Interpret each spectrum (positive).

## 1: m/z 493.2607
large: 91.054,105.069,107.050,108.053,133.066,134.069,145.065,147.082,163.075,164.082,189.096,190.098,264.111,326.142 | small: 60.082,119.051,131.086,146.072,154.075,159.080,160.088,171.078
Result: By mass alone: 131.086 C10H11+, 60.082 C3H10N+. RT 11.9 min.

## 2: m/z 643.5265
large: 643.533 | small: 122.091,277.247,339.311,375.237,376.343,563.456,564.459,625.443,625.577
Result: The ion is C39H72NaO5+. This ion alone may not settle the call. RT 12.1 min.

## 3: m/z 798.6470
large: 262.259,600.570 [C40H74NO2+],616.550 [C36H74NO6+],618.581 [C40H76NO3+],780.623,780.645,780.672 | small: 114.129 [C7H16N+],118.121 [C6H16NO+],136.113 [C9H14N+],250.254 [C17H32N+],262.245,356.345,538.520 [C34H68NO3+],600.607 [C41H78NO+],616.582,636.582,645.602 [C39H81O6+],646.624,681.635 [C43H85O5+],740.586,763.625
Result: Ion C46H88NO9+, likely [M+H]+ of C46H87NO9; structure open. Confidence 0.75. RT 12.1 min.

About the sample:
Source given for the study: unidentified soil organisms
Acquired on: TripleTOF 5600
Study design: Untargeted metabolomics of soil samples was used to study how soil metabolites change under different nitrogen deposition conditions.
Method: positive mode, TripleTOF 5600
Material: soil
Dataset: Nitrogen deposition soil samples
Repository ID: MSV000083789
